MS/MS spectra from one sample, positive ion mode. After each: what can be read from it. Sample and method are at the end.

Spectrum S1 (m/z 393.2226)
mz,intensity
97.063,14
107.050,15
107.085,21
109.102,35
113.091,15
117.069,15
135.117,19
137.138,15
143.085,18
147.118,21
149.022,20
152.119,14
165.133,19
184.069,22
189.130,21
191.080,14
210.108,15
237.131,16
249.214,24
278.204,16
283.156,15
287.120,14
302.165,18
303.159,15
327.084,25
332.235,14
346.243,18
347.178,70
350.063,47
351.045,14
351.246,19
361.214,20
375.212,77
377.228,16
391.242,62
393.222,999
Neutral losses: H2O to 375.212. Small ions: 135.117 C10H15+, 109.102 C8H13+. No confident formula. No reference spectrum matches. Retention 5.9 min.

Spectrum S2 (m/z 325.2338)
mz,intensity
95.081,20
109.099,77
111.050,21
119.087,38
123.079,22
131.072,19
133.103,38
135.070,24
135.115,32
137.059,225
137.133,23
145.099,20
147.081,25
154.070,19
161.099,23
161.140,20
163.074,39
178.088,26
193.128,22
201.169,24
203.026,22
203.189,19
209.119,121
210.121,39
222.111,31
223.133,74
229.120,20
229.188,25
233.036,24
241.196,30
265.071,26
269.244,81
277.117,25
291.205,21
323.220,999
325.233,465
Ion formula probably C19H33O4+. A better scan would help confirm this. Retention 5.8 min.

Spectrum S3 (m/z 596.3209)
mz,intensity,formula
107.086,106,C8H11+
115.039,152,C5H7O3+
121.100,118,
126.021,648,C2H8NO3S+
135.114,126,
145.094,111,
147.115,175,
149.133,214,C11H17+
161.130,217,
163.106,107,
175.127,116,
175.149,222,
177.129,236,C9H21OS+
187.151,151,C11H23S+
189.161,255,
201.162,999,
202.166,116,
208.063,587,C7H14NO4S+
215.179,734,
243.201,137,
262.115,135,
288.125,110,
289.133,109,
300.127,105,C14H22NO4S+
302.135,138,
314.136,109,
321.260,187,
339.267,490,
340.264,165,
356.184,106,
464.284,790,
465.286,454,
466.296,109,
555.270,121,
573.276,389,
575.282,106,
Tentatively CC(CCC(O)C(C)C(=O)NCCS(=O)(=O)O)C1CCC2C3C(O)CC4CC(O)CCC4(C)C3CC(O)C12C or a related isomer (C29H51NO8S, [M+Na]+). A better scan would help confirm this. (p = 0.55). Retention 5.5 min.
Chance of each structure for C29H51NO8S [M+Na]+: CC(CCC(O)C(C)C(=O)NCCS(=O)(=O)O)C1CCC2C3C(O)CC4CC(O)CCC4(C)C3CC(O)C12C: 18%; something else: 82%

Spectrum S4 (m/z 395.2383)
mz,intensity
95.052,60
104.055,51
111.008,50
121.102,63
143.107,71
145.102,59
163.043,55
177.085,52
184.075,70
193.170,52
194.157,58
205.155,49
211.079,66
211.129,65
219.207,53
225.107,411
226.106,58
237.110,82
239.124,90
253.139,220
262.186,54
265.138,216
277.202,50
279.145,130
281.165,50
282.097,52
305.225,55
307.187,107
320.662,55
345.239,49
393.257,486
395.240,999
Neutral losses: C6H8O6 to 219.207. Small ions: 121.102 C9H13+, 111.008 C5H3O3+. No confident formula. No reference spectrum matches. Retention 6.8 min.

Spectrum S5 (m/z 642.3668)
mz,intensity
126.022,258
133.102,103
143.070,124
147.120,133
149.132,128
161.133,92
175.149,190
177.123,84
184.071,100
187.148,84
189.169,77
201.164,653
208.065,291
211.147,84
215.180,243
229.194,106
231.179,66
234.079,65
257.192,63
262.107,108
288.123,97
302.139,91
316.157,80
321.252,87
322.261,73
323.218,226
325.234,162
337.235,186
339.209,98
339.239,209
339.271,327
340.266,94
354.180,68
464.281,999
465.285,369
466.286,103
Small ions: 161.133 C12H17+, 133.102 C10H13+. No confident formula. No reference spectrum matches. Retention 5.8 min.

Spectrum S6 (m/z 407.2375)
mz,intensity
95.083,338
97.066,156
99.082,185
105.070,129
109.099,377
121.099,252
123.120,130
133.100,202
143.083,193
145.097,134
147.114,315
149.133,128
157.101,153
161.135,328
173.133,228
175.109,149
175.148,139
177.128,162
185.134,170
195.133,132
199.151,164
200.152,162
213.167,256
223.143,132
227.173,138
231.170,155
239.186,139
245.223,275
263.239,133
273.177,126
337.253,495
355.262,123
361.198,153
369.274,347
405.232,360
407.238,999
Neutral losses: C2H6O to 361.198, C6H12O6 to 227.173. Small ions: 173.133 C13H17+, 157.101 C12H13+, 149.133 C11H17+, 105.070 C8H9+, 99.082 C6H11O+, 97.066 C6H9O+. No confident formula. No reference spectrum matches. Retention 6.2 min.

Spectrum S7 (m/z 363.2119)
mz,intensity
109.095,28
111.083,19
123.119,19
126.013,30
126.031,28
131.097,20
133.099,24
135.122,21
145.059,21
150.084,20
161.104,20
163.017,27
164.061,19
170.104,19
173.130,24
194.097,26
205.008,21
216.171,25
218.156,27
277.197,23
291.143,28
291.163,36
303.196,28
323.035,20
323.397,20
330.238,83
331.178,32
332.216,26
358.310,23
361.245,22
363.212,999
Composition C19H32NaO5+; not identified further. Another ion of the same compound would help confirm this. Retention 6.5 min.

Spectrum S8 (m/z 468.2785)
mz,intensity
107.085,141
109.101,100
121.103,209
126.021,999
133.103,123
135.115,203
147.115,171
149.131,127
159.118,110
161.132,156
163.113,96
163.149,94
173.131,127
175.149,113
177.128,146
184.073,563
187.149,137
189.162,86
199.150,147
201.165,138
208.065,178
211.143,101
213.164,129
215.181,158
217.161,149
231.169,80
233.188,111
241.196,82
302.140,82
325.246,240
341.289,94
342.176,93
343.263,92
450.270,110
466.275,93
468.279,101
Neutral losses: H2O to 450.270. Small ions: 163.149 C12H19+, 121.103 C9H13+, 109.101 C8H13+. Tentative formulas, best first: C25H42NO5S+ (95% of fragment height). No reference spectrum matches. Retention 5.3 min.

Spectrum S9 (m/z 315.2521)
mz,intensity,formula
95.085,999,C7H11+
96.086,74,
97.064,67,C6H9O+
97.101,195,C7H13+
98.103,73,
99.083,77,
105.067,60,
107.085,191,C8H11+
109.100,355,C8H13+
110.102,76,
113.096,144,C7H13O+
119.086,227,C9H11+
121.104,153,
123.080,518,C8H11O+
125.097,369,C8H13O+
131.085,68,C10H11+
135.079,79,C9H11O+
135.114,177,
137.095,404,C9H13O+
138.097,73,
139.110,70,C9H15O+
141.089,86,C8H13O2+
145.099,88,
145.122,60,C8H17O2+
149.134,78,
153.128,97,C10H17O+
155.104,261,
167.140,108,
187.132,138,C10H19O3+
201.148,58,C11H21O3+
203.130,78,C10H19O4+
205.199,149,
223.203,76,C15H27O+ (loss of C3H8O3)
233.187,115,
251.198,307,C16H27O2+ (loss of C2H8O2)
252.200,71,
Likely formula C18H34O4 ([M+H]+, ion C18H35O4+). (p = 0.74). Retention 6.5 min.

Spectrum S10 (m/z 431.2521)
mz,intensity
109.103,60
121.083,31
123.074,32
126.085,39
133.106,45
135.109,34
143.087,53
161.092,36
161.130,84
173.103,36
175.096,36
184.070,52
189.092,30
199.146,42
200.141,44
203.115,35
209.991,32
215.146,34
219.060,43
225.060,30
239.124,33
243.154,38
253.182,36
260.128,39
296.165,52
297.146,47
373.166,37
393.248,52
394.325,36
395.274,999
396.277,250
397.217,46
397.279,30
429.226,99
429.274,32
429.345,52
Ion formula probably C27H36NaO3+. Another ion of the same compound would help confirm this. Some main peaks are unassigned, so the spectrum may be mixed. Retention 6.2 min.

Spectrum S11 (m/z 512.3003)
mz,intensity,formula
119.081,181,
126.020,584,C2H8NO3S+
138.023,193,C3H8NO3S+
145.100,239,C11H13+
147.114,260,
148.004,644,
149.133,270,C11H17+
156.032,999,C3H10NO4S+
157.104,227,C9H17S+
159.116,329,C12H15+
161.134,280,C9H21S+
175.149,330,C13H19+
177.129,172,C12H17O+
185.132,254,C14H17+
189.161,175,
197.134,179,C15H17+
199.143,190,
201.163,821,C15H21+
208.067,412,
211.146,213,C16H19+
213.169,186,
215.179,500,C16H23+
227.180,356,
238.075,185,C8H16NO5S+
283.241,411,C21H31+
307.241,206,
321.257,225,C24H33+
335.236,446,
337.249,215,C24H33O+
339.266,184,C24H35O+
353.238,194,
462.263,398,C26H40NO4S+ (loss of CH6O2)
464.279,386,C26H42NO4S+ (loss of CH4O2)
478.259,201,C26H40NO5S+ (loss of CH6O)
486.263,586,
494.284,178,
Ion formula probably C27H46NO6S+. (p = 0.78). Retention 4.2 min.
Chance of each structure for C27H45NO6S [M+H]+: CC(C1CC1C(=O)NCCS(=O)(=O)O)C1CCC2C3C(O)CC4CC(O)CCC4(C)C3CCC12C: 10%; something else: 90%

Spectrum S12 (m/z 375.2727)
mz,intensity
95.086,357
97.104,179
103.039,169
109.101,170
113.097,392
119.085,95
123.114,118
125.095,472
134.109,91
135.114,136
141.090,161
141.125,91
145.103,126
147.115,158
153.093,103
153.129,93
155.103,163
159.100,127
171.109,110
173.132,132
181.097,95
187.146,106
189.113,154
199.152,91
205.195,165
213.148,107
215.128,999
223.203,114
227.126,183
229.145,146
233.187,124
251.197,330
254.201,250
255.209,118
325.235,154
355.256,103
Tentative formulas, best first: C20H39O6+ (77% of fragment height). The first would be C20H38O6 as [M+H]+. Under C20H39O6+: assigned ions: 325.235 C19H33O4+, 255.209 C19H27+, 229.145 C12H21O4+, 215.128 C11H19O4+, 213.148 C12H21O3+, 205.195 C15H25+, 189.113 C9H17O4+, 187.146 C14H19+, 173.132 C13H17+, 159.100 C8H15O3+, 153.129 C10H17O+, 147.115 C11H15+, 141.090 C8H13O2+, 125.095 C8H13O+, 119.085 C9H11+, 113.097 C7H13O+, 109.101 C8H13+, 103.039 C4H7O3+, 95.086 C7H11+. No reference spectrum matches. Retention 5.4 min.

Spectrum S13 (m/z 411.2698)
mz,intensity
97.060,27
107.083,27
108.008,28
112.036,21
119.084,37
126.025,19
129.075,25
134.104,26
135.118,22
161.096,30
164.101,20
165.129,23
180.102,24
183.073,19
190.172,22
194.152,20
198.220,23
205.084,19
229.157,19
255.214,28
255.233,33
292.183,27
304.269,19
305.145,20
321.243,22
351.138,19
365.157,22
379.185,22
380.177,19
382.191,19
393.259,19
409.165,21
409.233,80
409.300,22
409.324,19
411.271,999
Neutral losses: H2O to 393.259. Small ions: 165.129 C11H17O+, 135.118 C10H15+. No confident formula. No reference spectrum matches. Retention 5.7 min.

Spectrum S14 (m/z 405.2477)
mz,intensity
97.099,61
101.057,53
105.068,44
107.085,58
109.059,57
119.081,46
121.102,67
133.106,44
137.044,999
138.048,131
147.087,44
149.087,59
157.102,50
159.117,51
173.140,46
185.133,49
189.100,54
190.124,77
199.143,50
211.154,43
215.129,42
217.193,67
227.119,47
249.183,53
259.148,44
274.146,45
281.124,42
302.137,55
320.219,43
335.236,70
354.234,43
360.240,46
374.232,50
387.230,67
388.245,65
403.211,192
Small ions: 159.117 C12H15+, 121.102 C9H13+. No confident formula. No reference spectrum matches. Retention 4.7 min.

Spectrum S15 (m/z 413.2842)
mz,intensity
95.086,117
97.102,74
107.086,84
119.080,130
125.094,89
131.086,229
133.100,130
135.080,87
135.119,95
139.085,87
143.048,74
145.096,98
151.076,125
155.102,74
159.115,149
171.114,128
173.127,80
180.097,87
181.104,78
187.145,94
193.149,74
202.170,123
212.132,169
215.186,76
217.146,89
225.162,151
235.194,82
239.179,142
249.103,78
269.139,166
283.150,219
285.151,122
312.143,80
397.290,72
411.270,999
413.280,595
Small ions: 131.086 C10H11+, 119.080 C4H11N2O2+, 107.086 C8H11+, 97.102 C7H13+, 95.086 C7H11+. No confident formula. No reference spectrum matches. Retention 5.4 min.

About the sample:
Source given for the study: animalia
Mass spectrometer: maXis
Preparation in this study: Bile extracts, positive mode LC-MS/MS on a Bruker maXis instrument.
Method: positive mode LC-MS/MS, maXis
Material: bile
Project: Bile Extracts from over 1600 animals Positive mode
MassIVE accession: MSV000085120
